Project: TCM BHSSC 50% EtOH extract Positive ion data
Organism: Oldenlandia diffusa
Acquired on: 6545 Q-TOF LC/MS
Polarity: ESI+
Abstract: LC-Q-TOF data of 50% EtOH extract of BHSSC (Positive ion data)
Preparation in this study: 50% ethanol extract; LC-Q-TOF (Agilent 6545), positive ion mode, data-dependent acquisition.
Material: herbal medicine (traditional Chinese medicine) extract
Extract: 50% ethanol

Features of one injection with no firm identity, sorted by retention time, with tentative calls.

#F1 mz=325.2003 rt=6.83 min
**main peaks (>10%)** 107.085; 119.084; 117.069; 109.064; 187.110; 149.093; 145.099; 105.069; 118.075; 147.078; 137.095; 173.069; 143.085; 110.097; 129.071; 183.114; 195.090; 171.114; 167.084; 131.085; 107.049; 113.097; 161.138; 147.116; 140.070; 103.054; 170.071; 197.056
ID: Tentative composition C18H29O5+.
Annotated peaks: 103.054 = C8H7+; 105.069 = C8H9+; 107.049 = C7H7O+; 107.085 = C8H11+; 109.064 = C7H9O+; 117.069 = C9H9+; 119.084 = C9H11+; 131.085 = C10H11+; 137.095 = C9H13O+; 143.085 = C11H11+; 147.116 = C11H15+; 167.084 = C13H11+; 170.071 = C12H10O+•

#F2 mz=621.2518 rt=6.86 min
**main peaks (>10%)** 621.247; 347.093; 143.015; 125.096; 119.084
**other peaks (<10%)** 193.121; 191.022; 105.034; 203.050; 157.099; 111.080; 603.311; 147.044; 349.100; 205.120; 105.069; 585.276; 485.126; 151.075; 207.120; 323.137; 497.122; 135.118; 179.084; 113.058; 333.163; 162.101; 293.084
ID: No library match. No formula scored well. Small ions: 162.101 C9H12N3+, 151.075 C9H11O2+, 125.096 C8H13O+, 111.080 C7H11O+, 105.069 C8H9+.

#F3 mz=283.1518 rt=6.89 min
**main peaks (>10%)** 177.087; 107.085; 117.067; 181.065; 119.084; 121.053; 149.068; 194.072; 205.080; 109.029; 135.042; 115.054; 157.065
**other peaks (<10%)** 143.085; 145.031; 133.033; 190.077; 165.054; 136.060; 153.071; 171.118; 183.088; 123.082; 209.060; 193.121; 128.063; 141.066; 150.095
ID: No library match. No formula scored well. Small ions: 143.085 C11H11+, 115.054 C9H7+, 107.085 C8H11+.

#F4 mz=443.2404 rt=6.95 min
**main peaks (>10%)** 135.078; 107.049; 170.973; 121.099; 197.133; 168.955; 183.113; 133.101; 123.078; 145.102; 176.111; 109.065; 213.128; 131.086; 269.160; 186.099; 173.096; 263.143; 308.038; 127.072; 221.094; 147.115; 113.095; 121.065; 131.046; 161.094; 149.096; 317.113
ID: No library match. No formula scored well. Small ions: 149.096 C10H13O+, 107.049 C7H7O+.

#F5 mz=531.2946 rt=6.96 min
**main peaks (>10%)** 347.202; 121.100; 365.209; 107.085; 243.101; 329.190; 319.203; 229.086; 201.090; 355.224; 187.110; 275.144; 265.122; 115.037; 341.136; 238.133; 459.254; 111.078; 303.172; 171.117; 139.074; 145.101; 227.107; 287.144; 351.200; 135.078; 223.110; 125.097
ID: Tentative composition C30H43O8+.
Annotated peaks: 107.085 = C8H11+; 115.037 = C5H7O3+; 139.074 = C8H11O2+; 145.101 = C11H13+; 171.117 = C13H15+; 187.110 = C13H15O+; 201.090 = C13H13O2+; 223.110 = C16H15O+; 238.133 = C17H18O+•; 243.101 = C15H15O3+; 265.122 = C18H17O2+; 319.203 = C23H27O+; 341.136 = C20H21O5+; 351.200 = C16H31O8+; 355.224 = C23H31O3+; 365.209 = C24H29O3+
Candidates for C30H42O8 [M+H]+, with the chance of each: Proscillaridin, CC1OC(OC2C=C3CCC4C(CCC5(C)C(c6ccc(=O)oc6)CCC45O)C3(C)CC2)C(O)C(O)C1O, p=19%; none of these, p=81%

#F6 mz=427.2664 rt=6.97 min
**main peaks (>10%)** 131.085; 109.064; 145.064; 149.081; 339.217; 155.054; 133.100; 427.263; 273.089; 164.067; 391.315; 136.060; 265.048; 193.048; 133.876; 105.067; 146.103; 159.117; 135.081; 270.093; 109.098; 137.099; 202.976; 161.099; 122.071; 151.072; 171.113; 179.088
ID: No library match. No formula scored well. Small ions: 131.085 C10H11+, 109.064 C7H9O+.

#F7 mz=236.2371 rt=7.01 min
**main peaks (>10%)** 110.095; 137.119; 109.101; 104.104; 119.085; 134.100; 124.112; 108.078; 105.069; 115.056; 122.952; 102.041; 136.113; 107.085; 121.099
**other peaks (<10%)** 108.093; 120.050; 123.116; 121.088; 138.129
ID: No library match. No formula scored well. Small ions: 124.112 C8H14N+, 123.116 C9H15+, 109.101 C8H13+, 107.085 C8H11+.

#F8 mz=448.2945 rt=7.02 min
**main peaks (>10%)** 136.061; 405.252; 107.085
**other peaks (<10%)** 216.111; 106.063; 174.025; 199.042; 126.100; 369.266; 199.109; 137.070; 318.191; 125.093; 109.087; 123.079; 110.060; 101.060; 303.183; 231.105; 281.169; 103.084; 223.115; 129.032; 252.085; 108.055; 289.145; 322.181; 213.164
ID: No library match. No formula scored well. Small ions: 137.070 C7H9N2O+, 136.061 C5H6N5+, 107.085 C8H11+. Often a marker: 136.061 (protonated adenine); isomers are possible.

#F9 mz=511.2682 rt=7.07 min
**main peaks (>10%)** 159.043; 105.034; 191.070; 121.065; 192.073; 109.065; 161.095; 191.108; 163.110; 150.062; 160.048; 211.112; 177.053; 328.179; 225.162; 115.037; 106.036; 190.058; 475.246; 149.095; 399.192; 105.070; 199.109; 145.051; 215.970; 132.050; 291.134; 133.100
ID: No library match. No formula scored well. Neutral losses: 2 H2O to 475.246. Small ions: 105.070 C8H9+.

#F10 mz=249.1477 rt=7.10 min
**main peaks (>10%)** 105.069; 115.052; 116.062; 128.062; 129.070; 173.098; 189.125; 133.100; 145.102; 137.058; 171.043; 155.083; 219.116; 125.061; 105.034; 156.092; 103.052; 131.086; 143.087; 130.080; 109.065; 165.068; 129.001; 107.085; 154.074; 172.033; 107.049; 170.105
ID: Composition C15H21O3+; not identified further.

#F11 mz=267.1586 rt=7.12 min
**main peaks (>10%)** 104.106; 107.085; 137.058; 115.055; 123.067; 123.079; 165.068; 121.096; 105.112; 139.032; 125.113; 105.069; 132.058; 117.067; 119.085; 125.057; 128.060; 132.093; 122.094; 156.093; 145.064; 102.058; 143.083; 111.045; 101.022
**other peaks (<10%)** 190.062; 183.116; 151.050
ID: Composition C15H23O4+; not identified further. Some main peaks are unassigned, so the spectrum may be mixed.

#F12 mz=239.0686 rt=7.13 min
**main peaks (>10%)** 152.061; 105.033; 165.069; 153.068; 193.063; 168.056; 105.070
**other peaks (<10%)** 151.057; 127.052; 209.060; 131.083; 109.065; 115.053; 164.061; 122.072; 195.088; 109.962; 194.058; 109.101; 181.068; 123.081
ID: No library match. Formula candidates: C9H12N4O2P+ (score 0.18, explains 64%). Neutral losses: CH2O2 to 193.063, C2H2O3 to 165.069, C3H2O3 to 153.068. Small ions: 115.053 C9H7+, 105.070 C8H9+.

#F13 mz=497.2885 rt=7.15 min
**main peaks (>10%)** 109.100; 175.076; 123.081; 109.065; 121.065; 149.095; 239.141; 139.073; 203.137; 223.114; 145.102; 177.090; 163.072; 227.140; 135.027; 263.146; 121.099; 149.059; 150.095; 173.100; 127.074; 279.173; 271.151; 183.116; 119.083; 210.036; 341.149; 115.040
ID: Tentative composition C30H41O6+. Another ion of the same compound would help confirm this. Some main peaks are unassigned, so the spectrum may be mixed.

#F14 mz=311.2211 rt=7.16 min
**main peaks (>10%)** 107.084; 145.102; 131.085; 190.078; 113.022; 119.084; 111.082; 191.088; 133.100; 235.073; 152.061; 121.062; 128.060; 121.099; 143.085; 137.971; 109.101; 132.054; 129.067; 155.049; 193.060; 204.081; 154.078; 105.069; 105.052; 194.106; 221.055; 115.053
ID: Ion C18H31O4+, likely [M+H]+ of C18H30O4; structure open. Some main peaks are unassigned, so the spectrum may be mixed.

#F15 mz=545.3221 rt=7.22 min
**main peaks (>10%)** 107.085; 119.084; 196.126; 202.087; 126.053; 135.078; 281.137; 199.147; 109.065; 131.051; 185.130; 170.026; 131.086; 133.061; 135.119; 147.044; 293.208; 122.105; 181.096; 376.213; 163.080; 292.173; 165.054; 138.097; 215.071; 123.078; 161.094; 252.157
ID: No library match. No formula scored well. Small ions: 109.065 C7H9O+, 107.085 C8H11+.

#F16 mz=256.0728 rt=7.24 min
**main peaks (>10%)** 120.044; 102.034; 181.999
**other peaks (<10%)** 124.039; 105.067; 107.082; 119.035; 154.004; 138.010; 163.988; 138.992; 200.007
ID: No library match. Formula candidates: C11H15NO4P+ (score 0.63, explains 66%); C12H15ClNO3+ (score 0.34, explains 66%). Top candidate: [M+H]+ of C11H14NO4P. Assuming C11H15NO4P+: assigned ions: 181.999 C7H5NO3P+, 120.044 C7H6NO+, 102.034 C7H4N+.

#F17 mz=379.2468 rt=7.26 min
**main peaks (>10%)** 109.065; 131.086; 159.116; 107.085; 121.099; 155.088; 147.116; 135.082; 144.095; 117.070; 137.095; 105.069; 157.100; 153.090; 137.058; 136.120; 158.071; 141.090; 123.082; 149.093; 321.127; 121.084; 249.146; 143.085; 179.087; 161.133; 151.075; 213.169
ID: Composition C22H35O5+; not identified further.

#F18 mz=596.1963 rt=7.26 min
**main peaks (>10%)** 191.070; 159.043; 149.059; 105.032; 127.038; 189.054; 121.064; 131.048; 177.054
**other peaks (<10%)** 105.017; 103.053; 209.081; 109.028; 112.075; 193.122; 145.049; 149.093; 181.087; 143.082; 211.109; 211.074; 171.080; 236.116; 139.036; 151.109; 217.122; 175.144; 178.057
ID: Ion C27H34NO14+, likely [M+NH4]+ of C27H30O14; structure open.
Annotated peaks: 105.017 = C3H5O4+; 109.028 = C6H5O2+; 121.064 = C8H9O+; 127.038 = C6H7O3+; 131.048 = C9H7O+; 149.059 = C9H9O2+; 159.043 = C10H7O2+; 177.054 = C10H9O3+; 189.054 = C11H9O3+; 191.070 = C11H11O3+; 209.081 = C11H13O4+
Candidates for C27H30O14 [M+NH4]+, with the chance of each: COC(=O)C1=COC(OC2OC(COC(=O)CC(=O)O)C(O)C(O)C2O)C2C(COC(=O)c3ccccc3)=CCC12 (in silico), p=11%; none of these, p=89%

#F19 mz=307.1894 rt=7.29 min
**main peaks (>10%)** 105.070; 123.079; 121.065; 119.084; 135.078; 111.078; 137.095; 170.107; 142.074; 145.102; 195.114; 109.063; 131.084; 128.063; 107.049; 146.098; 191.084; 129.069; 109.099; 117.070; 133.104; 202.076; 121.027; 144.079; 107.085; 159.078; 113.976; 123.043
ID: Tentative composition C18H27O4+.
